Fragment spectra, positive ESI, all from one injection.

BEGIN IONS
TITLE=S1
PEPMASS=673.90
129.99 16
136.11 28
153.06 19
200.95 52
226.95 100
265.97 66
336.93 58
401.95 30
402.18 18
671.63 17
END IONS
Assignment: Reads as inorganic or metal-containing ion. tR 755 s.

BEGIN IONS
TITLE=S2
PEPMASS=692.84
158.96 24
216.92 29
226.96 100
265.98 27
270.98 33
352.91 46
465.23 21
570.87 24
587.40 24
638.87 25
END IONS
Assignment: Reads as inorganic or metal-containing ion. tR 758 s.

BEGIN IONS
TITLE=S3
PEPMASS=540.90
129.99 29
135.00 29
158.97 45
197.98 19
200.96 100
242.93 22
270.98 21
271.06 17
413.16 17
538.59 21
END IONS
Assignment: Reads as inorganic or metal-containing ion. tR 764 s.

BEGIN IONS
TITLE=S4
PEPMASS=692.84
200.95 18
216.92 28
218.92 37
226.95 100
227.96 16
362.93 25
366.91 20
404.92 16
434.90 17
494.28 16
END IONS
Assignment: Reads as inorganic or metal-containing ion. tR 772 s.

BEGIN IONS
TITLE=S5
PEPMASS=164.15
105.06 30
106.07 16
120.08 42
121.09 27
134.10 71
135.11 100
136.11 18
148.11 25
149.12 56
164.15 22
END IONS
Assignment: Ion C11H18N+, likely [M+H]+ of C11H17N; structure open. tR 773 s.

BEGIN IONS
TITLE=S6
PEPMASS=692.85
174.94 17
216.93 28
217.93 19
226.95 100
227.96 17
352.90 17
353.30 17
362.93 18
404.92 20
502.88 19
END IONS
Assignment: Reads as inorganic or metal-containing ion. tR 776 s.

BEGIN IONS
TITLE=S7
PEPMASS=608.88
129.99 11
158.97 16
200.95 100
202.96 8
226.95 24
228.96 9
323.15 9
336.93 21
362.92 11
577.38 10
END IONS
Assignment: Reads as inorganic or metal-containing ion. tR 777 s.

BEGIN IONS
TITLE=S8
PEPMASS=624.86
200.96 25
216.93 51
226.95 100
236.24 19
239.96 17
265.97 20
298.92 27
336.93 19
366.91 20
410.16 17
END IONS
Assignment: Reads as inorganic or metal-containing ion. tR 779 s.

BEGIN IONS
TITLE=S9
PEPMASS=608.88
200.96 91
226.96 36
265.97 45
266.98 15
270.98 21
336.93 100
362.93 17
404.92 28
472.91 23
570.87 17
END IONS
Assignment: Reads as inorganic or metal-containing ion. tR 782 s.

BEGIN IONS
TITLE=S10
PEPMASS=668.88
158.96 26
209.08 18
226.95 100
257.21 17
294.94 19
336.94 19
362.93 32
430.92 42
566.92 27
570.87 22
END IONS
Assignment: Reads as inorganic or metal-containing ion. tR 782 s.

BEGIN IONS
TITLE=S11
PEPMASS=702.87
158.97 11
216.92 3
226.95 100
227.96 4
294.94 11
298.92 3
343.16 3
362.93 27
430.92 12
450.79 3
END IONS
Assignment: Likely salt cluster ion: C10O10F15Na6+. tR 783 s.

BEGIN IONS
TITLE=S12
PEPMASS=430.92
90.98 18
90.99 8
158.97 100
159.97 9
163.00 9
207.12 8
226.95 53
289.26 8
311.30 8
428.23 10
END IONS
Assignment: Reads as inorganic or metal-containing ion. This scan alone may not settle the call. tR 784 s.

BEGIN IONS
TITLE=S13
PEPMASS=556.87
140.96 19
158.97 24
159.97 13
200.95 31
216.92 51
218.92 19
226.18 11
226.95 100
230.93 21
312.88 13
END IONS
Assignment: Reads as inorganic or metal-containing ion. tR 785 s.

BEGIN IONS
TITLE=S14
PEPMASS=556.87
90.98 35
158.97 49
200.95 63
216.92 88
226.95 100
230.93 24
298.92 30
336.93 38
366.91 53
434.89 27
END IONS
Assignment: Reads as inorganic or metal-containing ion. tR 786 s.

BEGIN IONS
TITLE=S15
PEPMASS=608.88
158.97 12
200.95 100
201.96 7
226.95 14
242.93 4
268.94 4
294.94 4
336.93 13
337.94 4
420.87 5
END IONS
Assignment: Reads as inorganic or metal-containing ion. tR 787 s.

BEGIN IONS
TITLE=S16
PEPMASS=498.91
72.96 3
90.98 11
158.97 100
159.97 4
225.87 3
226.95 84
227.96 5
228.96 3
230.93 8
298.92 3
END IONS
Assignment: Reads as inorganic or metal-containing ion. tR 789 s.

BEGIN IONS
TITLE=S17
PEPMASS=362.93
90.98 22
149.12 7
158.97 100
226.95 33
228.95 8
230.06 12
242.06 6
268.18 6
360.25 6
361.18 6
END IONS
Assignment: Reads as inorganic or metal-containing ion. tR 790 s.

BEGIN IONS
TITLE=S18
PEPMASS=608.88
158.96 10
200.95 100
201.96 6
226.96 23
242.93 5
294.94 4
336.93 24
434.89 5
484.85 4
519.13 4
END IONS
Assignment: Reads as inorganic or metal-containing ion. tR 791 s.

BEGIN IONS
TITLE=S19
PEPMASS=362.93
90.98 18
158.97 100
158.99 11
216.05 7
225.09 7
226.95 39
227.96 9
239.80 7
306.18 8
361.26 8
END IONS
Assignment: Reads as inorganic or metal-containing ion. tR 791 s.

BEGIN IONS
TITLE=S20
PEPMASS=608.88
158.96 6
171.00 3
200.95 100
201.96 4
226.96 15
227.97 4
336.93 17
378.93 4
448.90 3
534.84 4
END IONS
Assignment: Reads as inorganic or metal-containing ion. tR 792 s.

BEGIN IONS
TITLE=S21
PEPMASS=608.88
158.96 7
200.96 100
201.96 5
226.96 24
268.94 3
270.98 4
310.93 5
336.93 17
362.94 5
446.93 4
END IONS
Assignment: Reads as inorganic or metal-containing ion. tR 793 s.

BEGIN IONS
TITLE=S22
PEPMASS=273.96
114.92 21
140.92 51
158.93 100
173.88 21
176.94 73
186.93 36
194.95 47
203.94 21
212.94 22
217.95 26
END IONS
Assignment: Reads as inorganic or metal-containing ion. tR 796 s.

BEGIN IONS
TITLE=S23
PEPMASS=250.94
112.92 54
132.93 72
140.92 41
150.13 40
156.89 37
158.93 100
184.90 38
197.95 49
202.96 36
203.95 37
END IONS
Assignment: Reads as inorganic or metal-containing ion. tR 797 s.

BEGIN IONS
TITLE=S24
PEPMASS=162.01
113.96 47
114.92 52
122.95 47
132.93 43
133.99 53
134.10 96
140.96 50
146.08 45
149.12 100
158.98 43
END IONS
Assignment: Reads as inorganic or metal-containing ion. tR 799 s.

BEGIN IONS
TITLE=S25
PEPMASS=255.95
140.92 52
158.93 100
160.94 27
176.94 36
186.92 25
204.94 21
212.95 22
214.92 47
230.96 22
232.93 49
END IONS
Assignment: Reads as inorganic or metal-containing ion. tR 800 s.

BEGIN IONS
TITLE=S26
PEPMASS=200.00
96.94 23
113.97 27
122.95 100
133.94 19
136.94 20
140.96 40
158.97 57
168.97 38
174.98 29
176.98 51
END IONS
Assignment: Reads as inorganic or metal-containing ion. tR 804 s.

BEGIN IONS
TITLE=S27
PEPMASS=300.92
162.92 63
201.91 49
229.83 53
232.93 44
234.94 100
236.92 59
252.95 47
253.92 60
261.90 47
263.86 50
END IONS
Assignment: Reads as inorganic or metal-containing ion. tR 805 s.

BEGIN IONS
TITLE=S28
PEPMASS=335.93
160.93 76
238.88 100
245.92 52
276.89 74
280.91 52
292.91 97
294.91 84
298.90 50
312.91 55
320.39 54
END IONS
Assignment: Reads as inorganic or metal-containing ion. tR 806 s.

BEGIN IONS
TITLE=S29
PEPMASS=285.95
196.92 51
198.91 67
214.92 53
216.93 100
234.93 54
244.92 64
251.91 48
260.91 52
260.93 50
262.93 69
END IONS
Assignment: Reads as inorganic or metal-containing ion. tR 806 s.

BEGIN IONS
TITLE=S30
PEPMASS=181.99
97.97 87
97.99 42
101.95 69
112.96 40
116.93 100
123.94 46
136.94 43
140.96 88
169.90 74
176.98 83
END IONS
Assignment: Reads as inorganic or metal-containing ion. tR 807 s.

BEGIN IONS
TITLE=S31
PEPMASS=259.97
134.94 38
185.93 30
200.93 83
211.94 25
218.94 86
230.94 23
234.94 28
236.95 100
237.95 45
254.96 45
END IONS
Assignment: Reads as inorganic or metal-containing ion. tR 807 s.

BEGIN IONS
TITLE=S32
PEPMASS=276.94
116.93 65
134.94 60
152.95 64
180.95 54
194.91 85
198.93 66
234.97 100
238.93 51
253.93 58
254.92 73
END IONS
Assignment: Reads as inorganic or metal-containing ion. tR 808 s.

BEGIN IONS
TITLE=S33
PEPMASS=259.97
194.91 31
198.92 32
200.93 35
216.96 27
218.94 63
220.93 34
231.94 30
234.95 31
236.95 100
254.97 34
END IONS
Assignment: Reads as inorganic or metal-containing ion. tR 809 s.

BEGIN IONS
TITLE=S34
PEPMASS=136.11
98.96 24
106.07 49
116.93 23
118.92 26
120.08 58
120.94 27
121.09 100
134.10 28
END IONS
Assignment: Ion formula probably C9H14N+. tR 809 s.
